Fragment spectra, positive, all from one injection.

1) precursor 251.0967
Big peaks, over 50% | 110.0719 [C5H8N3+] 139.0988
Mid-size peaks, 15 to 50% | 70.0654 [C4H8N+] 81.0451 [C4H5N2+] 85.0652 [C5H9O+] 86.0969 [C5H12N+] 122.0720 [C6H8N3+]
Small peaks, up to 15% | 55.0545 [C4H7+] 68.0496 [C4H6N+] 70.9579 72.0810 [C4H10N+] 82.0528 123.0798 [C8H11O+] 145.0079 167.0947 178.1344 210.0712 251.0977 [C11H15N4OS+ (precursor)]
Result: Tentative composition C11H15N4OS+. (p = 0.70). RT 0.9 min.
Ranked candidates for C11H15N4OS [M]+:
0.09 Cc1ncc(C[n+]2csc(CO)c2C)c(N)n1 (in silico)
0.04 Cc1ncc(C[n+]2csc(CCO)c2)c(N)n1
0.03 Cc1ncc(-[n+]2csc(CCO)c2C)c(N)n1
0.84 something else

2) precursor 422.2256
Big peaks, over 50% | 72.0807 [C4H10N+]
Mid-size peaks, 15 to 50% | 71.0491 [C4H7O+] 89.1073 [C4H13N2+] 191.0664 [C6H11N2O5+]
Small peaks, up to 15% | 70.0651 [C4H8N+] 88.0756 [C4H10NO+] 116.0706 [C5H10NO2+] 136.0618 146.0449 [C5H8NO4+] 173.0560 [C6H9N2O4+] 185.0922 [C8H13N2O3+] 186.1603 [C9H20N3O+] 201.0508 [C7H9N2O5+] 203.1029 [C8H15N2O4+] 204.1710 [C9H22N3O2+] 219.0616 [C7H11N2O6+] 291.2035 [C12H27N4O4+] 422.2252 [C16H32N5O8+ (precursor)]
Result: Likely formula C16H31N5O8 ([M+H]+, ion C16H32N5O8+). (p = 0.84). RT 0.8 min.

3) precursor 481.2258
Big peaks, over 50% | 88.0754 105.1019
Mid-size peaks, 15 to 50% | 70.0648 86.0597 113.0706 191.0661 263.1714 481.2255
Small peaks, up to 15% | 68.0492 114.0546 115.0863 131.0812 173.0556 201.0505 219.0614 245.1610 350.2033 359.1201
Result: Small ions: 173.0556 C6H9N2O4+, 131.0812 C5H11N2O2+, 115.0863 C5H11N2O+, 114.0546 C5H8NO2+, 113.0706 C5H9N2O+, 105.1019 C4H13N2O+, 88.0754 C4H10NO+, 86.0597 C4H8NO+, 70.0648 C4H8N+, 68.0492 C4H6N+. Often a marker: 70.0648 (proline immonium); isomers are possible. Candidate ion formulas, none certain: C17H33N6O10+, score 0.10. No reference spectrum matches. RT 0.8 min.

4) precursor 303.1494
Big peaks, over 50% | 70.0651 [C4H8N+] 72.0808 [C4H10N+] 86.0601 [C4H8NO+]
Mid-size peaks, 15 to 50% | 113.0711 [C5H9N2O+] 114.0551 [C5H8NO2+] 131.0818 [C5H11N2O2+]
Small peaks, up to 15% | 60.0444 [C2H6NO+] 68.0495 [C4H6N+] 69.0335 [C4H5O+] 71.0491 89.1074 [C4H13N2+] 97.0761 98.0601 112.0870 115.0868 [C5H11N2O+] 198.0882 200.1038 [C8H14N3O3+] 272.0893
Result: Tentative composition C12H23N4O3S+. (p = 0.56). RT 1.0 min.

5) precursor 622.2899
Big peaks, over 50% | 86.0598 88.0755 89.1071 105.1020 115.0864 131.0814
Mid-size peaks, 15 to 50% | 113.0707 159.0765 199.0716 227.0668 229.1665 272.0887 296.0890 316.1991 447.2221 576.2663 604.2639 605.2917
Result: Tentative composition C23H41N8O12+. The selected precursor is its M+1 isotope peak. (p = 0.73). RT 0.8 min.

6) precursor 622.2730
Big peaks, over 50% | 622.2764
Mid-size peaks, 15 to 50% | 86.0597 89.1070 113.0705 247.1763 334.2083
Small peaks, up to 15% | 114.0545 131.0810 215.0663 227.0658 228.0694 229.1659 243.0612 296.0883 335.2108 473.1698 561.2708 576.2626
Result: Small ions: 131.0810 C5H11N2O2+, 114.0545 C5H8NO2+, 113.0705 C5H9N2O+, 89.1070 C4H13N2+, 86.0597 C4H8NO+. Candidate ion formulas, none certain: C28H40N5O11+, score 0.24. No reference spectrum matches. RT 0.9 min.

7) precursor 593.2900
Big peaks, over 50% | 184.1446 [C9H18N3O+]
Mid-size peaks, 15 to 50% | 131.0815 [C5H11N2O2+] 159.0765 [C6H11N2O3+] 167.1181 [C9H15N2O+] 593.2888 [C22H41N8O11+ (precursor)]
Small peaks, up to 15% | 84.0442 [C4H6NO+] 86.0599 [C4H8NO+] 89.1072 [C4H13N2+] 101.0709 [C4H9N2O+] 191.0664 [C6H11N2O5+] 199.1554 [C9H19N4O+] 200.1396 [C9H18N3O2+] 219.0618 271.1772 [C12H23N4O3+] 272.0884 304.1985 [C12H26N5O4+] 402.2000 435.2204 [C16H31N6O8+]
Result: Tentative composition C22H41N8O11+. (p = 0.76). RT 0.8 min.

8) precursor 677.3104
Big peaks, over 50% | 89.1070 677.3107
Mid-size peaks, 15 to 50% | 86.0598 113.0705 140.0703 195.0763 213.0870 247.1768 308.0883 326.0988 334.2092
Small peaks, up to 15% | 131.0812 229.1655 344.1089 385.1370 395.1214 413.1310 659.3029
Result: Small ions: 140.0703 C7H10NO2+, 131.0812 C5H11N2O2+, 113.0705 C5H9N2O+, 89.1070 C4H13N2+, 86.0598 C4H8NO+. No confident formula. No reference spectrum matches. RT 0.9 min.

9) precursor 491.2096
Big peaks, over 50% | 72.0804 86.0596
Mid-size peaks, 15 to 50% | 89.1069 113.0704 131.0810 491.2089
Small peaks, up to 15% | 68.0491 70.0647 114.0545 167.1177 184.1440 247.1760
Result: Small ions: 131.0810 C5H11N2O2+, 114.0545 C5H8NO2+, 113.0704 C5H9N2O+, 89.1069 C4H13N2+, 86.0596 C4H8NO+, 72.0804 C4H10N+, 70.0647 C4H8N+, 68.0491 C4H6N+. No confident formula. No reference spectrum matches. RT 0.9 min.

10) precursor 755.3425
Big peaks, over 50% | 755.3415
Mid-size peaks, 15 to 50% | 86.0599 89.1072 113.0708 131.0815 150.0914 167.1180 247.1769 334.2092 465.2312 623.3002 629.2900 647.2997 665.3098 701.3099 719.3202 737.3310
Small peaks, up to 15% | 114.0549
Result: Losses from the precursor: H2O to 737.3310, 2 H2O to 719.3202, 3 H2O to 701.3099, C5H8O4 to 623.3002. Candidate ion formulas, none certain: C28H51N8O16+, score 0.61. The first would be C28H50N8O16 as [M+H]+. Assuming C28H51N8O16+: main product ions: 737.3310 C28H49N8O15+, 719.3202 C28H47N8O14+, 701.3099 C28H45N8O13+, 665.3098 C25H45N8O13+, 629.2900 C25H41N8O11+, 465.2312 C17H33N6O9+, 334.2092 C13H28N5O5+, 247.1769 C10H23N4O3+, 167.1180 C9H15N2O+, 150.0914 C9H12NO+, 131.0815 C5H11N2O2+, 114.0549 C5H8NO2+, 113.0708 C5H9N2O+, 89.1072 C4H13N2+, 86.0599 C4H8NO+. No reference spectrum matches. RT 0.9 min.

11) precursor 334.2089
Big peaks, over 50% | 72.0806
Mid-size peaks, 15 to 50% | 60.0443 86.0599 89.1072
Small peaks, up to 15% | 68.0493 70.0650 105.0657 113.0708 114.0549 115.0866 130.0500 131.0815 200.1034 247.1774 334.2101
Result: Small ions: 131.0815 C5H11N2O2+, 114.0549 C5H8NO2+, 113.0708 C5H9N2O+, 105.0657 C3H9N2O2+, 89.1072 C4H13N2+, 86.0599 C4H8NO+, 72.0806 C4H10N+, 70.0650 C4H8N+, 68.0493 C4H6N+, 60.0443 C2H6NO+. No confident formula. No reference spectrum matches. RT 0.9 min.

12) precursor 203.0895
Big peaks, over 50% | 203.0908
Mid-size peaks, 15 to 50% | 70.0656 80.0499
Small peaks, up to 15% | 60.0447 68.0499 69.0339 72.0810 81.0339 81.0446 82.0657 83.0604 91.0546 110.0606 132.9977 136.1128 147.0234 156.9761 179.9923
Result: Small ions: 91.0546 C7H7+, 83.0604 C4H7N2+, 81.0446 C4H5N2+, 80.0499 C5H6N+, 72.0810 C4H10N+, 70.0656 C4H8N+, 68.0499 C4H6N+, 60.0447 C2H6NO+. Often a marker: 91.0546 (benzyl or tropylium), 70.0656 (proline immonium); isomers are possible. No confident formula. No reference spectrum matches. RT 1.0 min.

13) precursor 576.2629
Big peaks, over 50% | 89.1079 [C4H13N2+]
Mid-size peaks, 15 to 50% | 86.0605 [C4H8NO+] 166.0547 184.1461 199.0734 [C9H7N6+] 203.1045 [C9H11N6+] 204.1724 209.0578 227.0683 [C10H7N6O+] 291.2060 [C17H27N2O2+] 296.0909 [C17H14NO4+] 313.1186 [C17H17N2O4+] 331.1284 411.1546 [C20H21N5O5+•] 429.1674
Small peaks, up to 15% | 88.0759 [C4H10NO+] 215.0673 [C9H7N6O+] 517.2649
Result: Likely formula C22H37N7O11 ([M+H]+, ion C22H38N7O11+). This scan alone may not settle the call. (p = 0.76). RT 0.9 min.

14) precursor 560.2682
Big peaks, over 50% | 98.0600 [C5H8NO+] 184.1447 [C9H18N3O+] 189.0871 [C7H13N2O4+] 560.2675 [C22H38N7O10+ (precursor)]
Mid-size peaks, 15 to 50% | 86.0599 [C4H8NO+] 89.1072 [C4H13N2+] 115.0865 [C5H11N2O+] 167.1181 [C9H15N2O+] 230.1140 231.1820 [C10H23N4O2+] 318.2140 [C13H28N5O4+]
Small peaks, up to 15% | 105.0659 [C3H9N2O2+] 131.0815 [C5H11N2O2+] 199.0716 [C8H11N2O4+] 212.1032 [C9H14N3O3+] 215.0668 218.1139 372.1520 [C14H22N5O7+]
Result: Tentative composition C22H38N7O10+. This scan alone may not settle the call. (p = 0.77). RT 0.9 min.

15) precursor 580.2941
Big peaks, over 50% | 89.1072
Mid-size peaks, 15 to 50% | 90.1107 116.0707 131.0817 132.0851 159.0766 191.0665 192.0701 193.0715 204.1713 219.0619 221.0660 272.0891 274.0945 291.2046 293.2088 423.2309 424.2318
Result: Small ions: 159.0766 C6H11N2O3+, 131.0817 C5H11N2O2+, 116.0707 C5H10NO2+, 89.1072 C4H13N2+. No confident formula. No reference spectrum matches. RT 1.0 min.

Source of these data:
Source: Burkholderia
Instrument: Orbitrap ID-X
Method: Orbitrap ID-X LC-MS/MS
Medium: M9
Extract: XAD resin
Dataset: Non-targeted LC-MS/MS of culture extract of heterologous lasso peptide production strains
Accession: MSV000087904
